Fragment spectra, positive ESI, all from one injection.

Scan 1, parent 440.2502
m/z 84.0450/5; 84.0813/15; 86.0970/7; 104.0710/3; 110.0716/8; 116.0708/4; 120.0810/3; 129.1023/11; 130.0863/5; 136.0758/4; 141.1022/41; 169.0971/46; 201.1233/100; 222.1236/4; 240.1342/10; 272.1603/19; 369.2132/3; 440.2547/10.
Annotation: Ion formula probably C20H34N5O6+. RT 2.2 min.
Peaks: 440.2547 C20H34N5O6+ precursor; 272.1603 C12H22N3O4+; 240.1342 C11H18N3O3+; 201.1233 C9H17N2O3+; 169.0971 C8H13N2O2+; 141.1022 C7H13N2O+; 130.0863 C6H12NO2+; 110.0716 C5H8N3+; 86.0970 C5H12N+; 84.0813 C5H10N+; 84.0450 C4H6NO+

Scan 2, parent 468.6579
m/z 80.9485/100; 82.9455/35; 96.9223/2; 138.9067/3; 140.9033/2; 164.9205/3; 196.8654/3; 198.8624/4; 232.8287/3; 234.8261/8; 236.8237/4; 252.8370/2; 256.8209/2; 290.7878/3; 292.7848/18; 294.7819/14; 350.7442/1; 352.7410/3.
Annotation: Reads as inorganic or metal-containing ion. RT 0.6 min.

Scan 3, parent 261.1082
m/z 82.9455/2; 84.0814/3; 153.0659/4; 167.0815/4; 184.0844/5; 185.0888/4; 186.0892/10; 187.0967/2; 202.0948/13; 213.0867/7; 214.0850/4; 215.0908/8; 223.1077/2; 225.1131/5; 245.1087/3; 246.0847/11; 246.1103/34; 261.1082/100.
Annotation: C10H17N2O6+; most likely C10H16N2O6 as [M+H]+. No structure assigned. RT 0.7 min.

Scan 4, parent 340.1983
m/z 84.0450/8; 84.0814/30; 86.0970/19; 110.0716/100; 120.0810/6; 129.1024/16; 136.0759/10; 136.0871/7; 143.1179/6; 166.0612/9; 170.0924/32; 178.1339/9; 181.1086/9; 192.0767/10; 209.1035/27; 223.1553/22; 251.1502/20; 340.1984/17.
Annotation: C15H26N5O4+; most likely C15H25N5O4 as [M+H]+. No structure assigned. Likely class: Polypeptides. RT 1.0 min.
Structure candidates for C15H25N5O4 [M+H]+, most likely first: CCC(C)C(NC(=O)C(Cc1cnc[nH]1)NC(=O)C(C)N)C(=O)O, p=0.09; CC(C)CC(NC(=O)C(Cc1cnc[nH]1)NC(=O)C(C)N)C(=O)O, p=0.04; not listed, p=0.87
Peaks: 340.1984 C15H26N5O4+ precursor; 251.1502 C12H19N4O2+; 223.1553 C11H19N4O+; 209.1035 C9H13N4O2+; 192.0767 C9H10N3O2+; 181.1086 C8H13N4O+; 178.1339 C10H16N3+; 170.0924 C7H12N3O2+; 166.0612 C7H8N3O2+; 143.1179 C7H15N2O+; 136.0871 C7H10N3+; 136.0759 C8H10NO+; 110.0716 C5H8N3+; 86.0970 C5H12N+; 84.0814 C5H10N+; 84.0450 C4H6NO+

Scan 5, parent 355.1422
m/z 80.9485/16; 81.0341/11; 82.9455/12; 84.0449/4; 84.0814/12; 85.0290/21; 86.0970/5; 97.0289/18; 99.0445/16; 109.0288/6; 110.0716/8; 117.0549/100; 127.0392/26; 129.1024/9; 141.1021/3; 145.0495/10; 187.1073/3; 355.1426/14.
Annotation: Low-mass fragments fit 145.0495 C6H9O4+, 127.0392 C6H7O3+, 117.0549 C5H9O3+, 110.0716 C5H8N3+, 109.0288 C6H5O2+, 99.0445 C5H7O2+, 97.0289 C5H5O2+, 86.0970 C5H12N+, 85.0290 C4H5O2+, 84.0814 C5H10N+. RT 0.8 min.

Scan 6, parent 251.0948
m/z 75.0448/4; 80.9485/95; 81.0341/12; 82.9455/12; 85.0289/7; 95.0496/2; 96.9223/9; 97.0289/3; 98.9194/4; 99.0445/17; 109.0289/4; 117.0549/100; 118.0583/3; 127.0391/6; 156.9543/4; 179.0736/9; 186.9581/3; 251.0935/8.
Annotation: Low-mass fragments fit 117.0549 C5H9O3+, 99.0445 C5H7O2+, 85.0289 C4H5O2+. RT 0.6 min.

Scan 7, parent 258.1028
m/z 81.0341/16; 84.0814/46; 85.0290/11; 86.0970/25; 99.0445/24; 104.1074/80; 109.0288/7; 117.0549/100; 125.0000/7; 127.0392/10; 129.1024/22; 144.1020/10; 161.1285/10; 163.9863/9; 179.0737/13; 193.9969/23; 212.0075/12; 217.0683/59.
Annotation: Low-mass fragments fit 104.1074 C5H14NO+, 99.0445 C5H7O2+, 86.0970 C5H12N+. Possible markers: 104.1074 (choline). RT 0.7 min.

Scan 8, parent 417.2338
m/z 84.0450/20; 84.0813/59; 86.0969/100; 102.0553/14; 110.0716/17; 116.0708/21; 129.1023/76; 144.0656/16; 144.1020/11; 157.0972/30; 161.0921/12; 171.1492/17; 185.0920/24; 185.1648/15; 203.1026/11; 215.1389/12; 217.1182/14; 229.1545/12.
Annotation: Ion formula probably C18H33N4O7+. RT 2.2 min.
Peaks: 229.1545 C11H21N2O3+; 217.1182 C9H17N2O4+; 215.1389 C10H19N2O3+; 203.1026 C8H15N2O4+; 185.1648 C10H21N2O+; 185.0920 C8H13N2O3+; 171.1492 C9H19N2O+; 161.0921 C6H13N2O3+; 157.0972 C7H13N2O2+; 144.1020 C7H14NO2+; 144.0656 C6H10NO3+; 116.0708 C5H10NO2+; 110.0716 C5H8N3+; 102.0553 C4H8NO2+; 86.0969 C5H12N+; 84.0813 C5H10N+; 84.0450 C4H6NO+

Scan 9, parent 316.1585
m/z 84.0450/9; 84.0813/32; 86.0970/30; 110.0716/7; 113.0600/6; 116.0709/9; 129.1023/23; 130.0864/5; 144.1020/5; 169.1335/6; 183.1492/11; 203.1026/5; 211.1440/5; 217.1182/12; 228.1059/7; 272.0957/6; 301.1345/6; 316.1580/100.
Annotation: Low-mass fragments fit 144.1020 C7H14NO2+, 130.0864 C6H12NO2+, 116.0709 C5H10NO2+, 113.0600 C6H9O2+, 110.0716 C5H8N3+, 86.0970 C5H12N+, 84.0813 C5H10N+, 84.0450 C4H6NO+. Possible markers: 110.0716 (histidine immonium), 86.0970 (leucine or isoleucine immonium), 84.0813 (lysine or pipecolate immonium). RT 1.0 min.

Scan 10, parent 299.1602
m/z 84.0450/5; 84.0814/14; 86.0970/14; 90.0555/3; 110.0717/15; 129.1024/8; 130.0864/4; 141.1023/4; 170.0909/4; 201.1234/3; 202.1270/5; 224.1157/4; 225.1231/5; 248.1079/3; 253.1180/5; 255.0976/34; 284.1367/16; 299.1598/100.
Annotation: Ion formula probably C14H23N2O5+. This ion alone may not settle the call. RT 1.6 min.
Peaks: 299.1598 C14H23N2O5+ precursor; 284.1367 C13H20N2O5+•; 255.0976 C11H15N2O5+; 253.1180 C12H17N2O4+; 225.1231 C11H17N2O3+; 224.1157 C11H16N2O3+•; 201.1234 C9H17N2O3+; 141.1023 C7H13N2O+; 130.0864 C6H12NO2+; 90.0555 C3H8NO2+; 86.0970 C5H12N+; 84.0814 C5H10N+; 84.0450 C4H6NO+

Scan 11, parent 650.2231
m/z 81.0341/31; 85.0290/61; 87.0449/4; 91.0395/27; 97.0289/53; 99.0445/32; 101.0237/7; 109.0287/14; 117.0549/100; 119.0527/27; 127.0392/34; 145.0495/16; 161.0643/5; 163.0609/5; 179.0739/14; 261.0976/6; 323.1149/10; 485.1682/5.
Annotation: Low-mass fragments fit 145.0495 C6H9O4+, 127.0392 C6H7O3+, 117.0549 C5H9O3+, 109.0287 C6H5O2+, 101.0237 C4H5O3+, 99.0445 C5H7O2+, 97.0289 C5H5O2+, 91.0395 C3H7O3+. RT 0.5 min.

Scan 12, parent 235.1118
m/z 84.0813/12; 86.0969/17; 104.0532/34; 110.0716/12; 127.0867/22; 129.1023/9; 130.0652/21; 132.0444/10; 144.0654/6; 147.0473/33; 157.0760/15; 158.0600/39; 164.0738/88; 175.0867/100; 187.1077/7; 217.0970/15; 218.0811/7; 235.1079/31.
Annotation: C9H19N2O3S+; most likely C9H18N2O3S as [M+H]+. No structure assigned. Likely class: Carboxylic acids and derivatives. RT 2.1 min.
Structure candidates for C9H18N2O3S [M+H]+, most likely first: COC(=O)C(CCSC)NC(=O)C(C)N (in silico), p=0.12; not listed, p=0.88
Peaks: 187.1077 C8H15N2O3+; 164.0738 C6H14NO2S+; 147.0473 C6H11O2S+; 144.0654 C6H10NO3+; 130.0652 C9H8N+; 127.0867 C6H11N2O+; 104.0532 C4H10NS+; 86.0969 C5H12N+; 84.0813 C5H10N+

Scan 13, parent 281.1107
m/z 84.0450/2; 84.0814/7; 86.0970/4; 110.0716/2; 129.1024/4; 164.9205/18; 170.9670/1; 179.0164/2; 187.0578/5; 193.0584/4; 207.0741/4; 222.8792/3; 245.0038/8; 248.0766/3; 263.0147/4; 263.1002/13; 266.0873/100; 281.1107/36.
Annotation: Ion formula probably C11H18N2NaO5+. RT 0.8 min.
Structure candidates for C11H18N2O5 [M+Na]+, most likely first: COC1=C(N)CC(O)(CO)CC1=NC=C(O)CO (in silico), p=0.16; not listed, p=0.84
Peaks: 281.1107 C11H18N2NaO5+ precursor; 266.0873 C10H15N2NaO5+•; 263.1002 C11H16N2NaO4+; 187.0578 C6H12NaO5+; 86.0970 C5H12N+; 84.0814 C5H10N+

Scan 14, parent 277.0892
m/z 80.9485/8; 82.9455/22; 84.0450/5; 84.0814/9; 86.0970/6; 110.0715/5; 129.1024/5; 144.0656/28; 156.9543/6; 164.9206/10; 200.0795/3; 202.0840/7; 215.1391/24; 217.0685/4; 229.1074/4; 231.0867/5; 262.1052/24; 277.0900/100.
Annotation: Losses from the precursor: C2H4O2 to 217.0685. Low-mass fragments fit 144.0656 C6H10NO3+, 110.0715 C5H8N3+. Possible markers: 110.0715 (histidine immonium). RT 0.8 min.

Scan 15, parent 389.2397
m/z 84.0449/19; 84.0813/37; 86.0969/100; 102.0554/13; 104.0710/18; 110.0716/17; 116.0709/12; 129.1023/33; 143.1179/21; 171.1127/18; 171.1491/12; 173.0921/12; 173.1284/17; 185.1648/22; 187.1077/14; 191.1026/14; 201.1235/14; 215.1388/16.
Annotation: C17H33N4O6+; most likely C17H32N4O6 as [M+H]+. No structure assigned. RT 2.4 min.
Peaks: 215.1388 C10H19N2O3+; 201.1235 C9H17N2O3+; 191.1026 C7H15N2O4+; 187.1077 C8H15N2O3+; 185.1648 C10H21N2O+; 173.1284 C8H17N2O2+; 173.0921 C7H13N2O3+; 171.1491 C9H19N2O+; 171.1127 C8H15N2O2+; 143.1179 C7H15N2O+; 116.0709 C5H10NO2+; 110.0716 C5H8N3+; 104.0710 C4H10NO2+; 102.0554 C4H8NO2+; 86.0969 C5H12N+; 84.0813 C5H10N+; 84.0449 C4H6NO+

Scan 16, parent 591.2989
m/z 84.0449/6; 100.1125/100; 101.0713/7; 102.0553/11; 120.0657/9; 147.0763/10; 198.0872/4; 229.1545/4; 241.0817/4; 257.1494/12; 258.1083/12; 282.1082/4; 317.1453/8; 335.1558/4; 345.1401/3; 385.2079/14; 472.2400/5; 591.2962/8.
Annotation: Ranked ion formulas (unconfirmed): C24H43N6O11+ (100% of fragment height). Low-mass fragments fit 147.0763 C5H11N2O3+, 102.0553 C4H8NO2+, 101.0713 C4H9N2O+, 100.1125 C6H14N+, 84.0449 C4H6NO+. RT 1.9 min.

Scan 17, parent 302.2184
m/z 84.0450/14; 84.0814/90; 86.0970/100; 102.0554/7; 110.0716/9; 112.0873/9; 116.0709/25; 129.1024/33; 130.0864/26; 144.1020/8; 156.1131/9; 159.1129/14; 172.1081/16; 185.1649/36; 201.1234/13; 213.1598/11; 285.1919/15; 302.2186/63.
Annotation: C13H28N5O3+; most likely C13H27N5O3 as [M+H]+. No structure assigned. Likely class: Carboxylic acids and derivatives. RT 1.4 min.
Peaks: 302.2186 C13H28N5O3+ precursor; 285.1919 C13H25N4O3+; 213.1598 C11H21N2O2+; 201.1234 C9H17N2O3+; 185.1649 C10H21N2O+; 172.1081 C7H14N3O2+; 159.1129 C7H15N2O2+; 156.1131 C7H14N3O+; 144.1020 C7H14NO2+; 130.0864 C6H12NO2+; 116.0709 C5H10NO2+; 112.0873 C5H10N3+; 110.0716 C5H8N3+; 102.0554 C4H8NO2+; 86.0970 C5H12N+; 84.0814 C5H10N+; 84.0450 C4H6NO+

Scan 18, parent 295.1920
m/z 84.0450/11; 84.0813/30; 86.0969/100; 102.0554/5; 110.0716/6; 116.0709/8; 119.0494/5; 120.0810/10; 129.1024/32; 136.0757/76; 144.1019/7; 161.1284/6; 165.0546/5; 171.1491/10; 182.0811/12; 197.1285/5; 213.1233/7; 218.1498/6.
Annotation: Low-mass fragments fit 110.0716 C5H8N3+, 86.0969 C5H12N+, 84.0813 C5H10N+, 84.0450 C4H6NO+. Possible markers: 86.0969 (leucine or isoleucine immonium), 84.0813 (lysine or pipecolate immonium). RT 2.5 min.

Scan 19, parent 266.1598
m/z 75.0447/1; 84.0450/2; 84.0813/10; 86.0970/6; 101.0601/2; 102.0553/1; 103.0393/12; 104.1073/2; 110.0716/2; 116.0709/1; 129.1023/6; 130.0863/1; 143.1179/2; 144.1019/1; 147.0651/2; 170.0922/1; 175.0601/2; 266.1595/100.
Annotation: Ranked ion formulas (unconfirmed): C11H24NO6+ (66% of fragment height). If C11H24NO6+: main product ions: 147.0651 C6H11O4+, 103.0393 C4H7O3+, 101.0601 C5H9O2+, 75.0447 C3H7O2+. Losses from the precursor: C6H10O5 to 104.1073, C6H12O6 to 86.0970. RT 0.9 min.

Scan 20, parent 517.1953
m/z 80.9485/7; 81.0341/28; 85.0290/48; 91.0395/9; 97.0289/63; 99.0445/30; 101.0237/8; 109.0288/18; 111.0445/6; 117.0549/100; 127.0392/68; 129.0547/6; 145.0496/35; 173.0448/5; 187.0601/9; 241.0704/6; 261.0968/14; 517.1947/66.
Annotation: Low-mass fragments fit 173.0448 C7H9O5+, 145.0496 C6H9O4+, 129.0547 C6H9O3+, 127.0392 C6H7O3+, 117.0549 C5H9O3+, 111.0445 C6H7O2+, 109.0288 C6H5O2+, 101.0237 C4H5O3+, 99.0445 C5H7O2+, 97.0289 C5H5O2+, 91.0395 C3H7O3+, 85.0290 C4H5O2+. RT 0.7 min.

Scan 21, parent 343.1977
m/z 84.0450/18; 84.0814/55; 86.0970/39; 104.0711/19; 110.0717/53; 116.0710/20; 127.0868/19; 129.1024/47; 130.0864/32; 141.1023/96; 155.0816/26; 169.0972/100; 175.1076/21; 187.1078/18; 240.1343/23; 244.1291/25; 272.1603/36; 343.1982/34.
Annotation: Ion formula probably C15H27N4O5+. RT 1.6 min.
Peaks: 343.1982 C15H27N4O5+ precursor; 272.1603 C12H22N3O4+; 244.1291 C10H18N3O4+; 240.1343 C11H18N3O3+; 187.1078 C8H15N2O3+; 175.1076 C7H15N2O3+; 169.0972 C8H13N2O2+; 155.0816 C7H11N2O2+; 141.1023 C7H13N2O+; 130.0864 C6H12NO2+; 127.0868 C6H11N2O+; 116.0710 C5H10NO2+; 110.0717 C5H8N3+; 104.0711 C4H10NO2+; 86.0970 C5H12N+; 84.0814 C5H10N+; 84.0450 C4H6NO+

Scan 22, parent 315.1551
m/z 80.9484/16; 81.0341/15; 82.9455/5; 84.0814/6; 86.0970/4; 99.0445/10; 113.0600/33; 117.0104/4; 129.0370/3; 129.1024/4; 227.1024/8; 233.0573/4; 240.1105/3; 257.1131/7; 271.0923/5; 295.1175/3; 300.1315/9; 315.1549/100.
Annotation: Low-mass fragments fit 113.0600 C6H9O2+, 99.0445 C5H7O2+, 86.0970 C5H12N+, 84.0814 C5H10N+, 81.0341 C5H5O+. Possible markers: 84.0814 (lysine or pipecolate immonium). RT 0.8 min.

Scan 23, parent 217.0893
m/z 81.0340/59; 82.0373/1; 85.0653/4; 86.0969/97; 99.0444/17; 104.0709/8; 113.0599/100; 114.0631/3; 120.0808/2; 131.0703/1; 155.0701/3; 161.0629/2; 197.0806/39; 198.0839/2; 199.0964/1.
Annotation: Low-mass fragments fit 113.0599 C6H9O2+, 99.0444 C5H7O2+, 81.0340 C5H5O+. RT 2.4 min.

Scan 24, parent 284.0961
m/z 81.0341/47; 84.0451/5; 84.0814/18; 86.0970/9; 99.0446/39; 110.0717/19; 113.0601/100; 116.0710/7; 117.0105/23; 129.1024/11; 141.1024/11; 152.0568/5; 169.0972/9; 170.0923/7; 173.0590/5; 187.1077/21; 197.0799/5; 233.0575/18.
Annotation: Low-mass fragments fit 116.0710 C5H10NO2+, 113.0601 C6H9O2+, 99.0446 C5H7O2+, 86.0970 C5H12N+. RT 0.8 min.

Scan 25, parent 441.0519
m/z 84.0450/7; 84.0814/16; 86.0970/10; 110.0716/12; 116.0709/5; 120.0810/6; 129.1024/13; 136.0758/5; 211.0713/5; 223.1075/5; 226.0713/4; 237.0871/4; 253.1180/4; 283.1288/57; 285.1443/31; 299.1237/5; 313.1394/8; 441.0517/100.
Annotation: Low-mass fragments fit 136.0758 C8H10NO+, 116.0709 C5H10NO2+, 110.0716 C5H8N3+, 86.0970 C5H12N+, 84.0814 C5H10N+. Possible markers: 110.0716 (histidine immonium), 86.0970 (leucine or isoleucine immonium), 84.0814 (lysine or pipecolate immonium). RT 2.3 min.

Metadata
Species named by the depositors: Lingulodinium
Acquired on: Q Exactive
Preparation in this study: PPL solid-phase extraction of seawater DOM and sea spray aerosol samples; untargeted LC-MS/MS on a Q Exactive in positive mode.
Sample metadata: setting: coastal pier, red tide bloom; method: positive mode; material: seawater dissolved organic matter (PPL extracted)
Title: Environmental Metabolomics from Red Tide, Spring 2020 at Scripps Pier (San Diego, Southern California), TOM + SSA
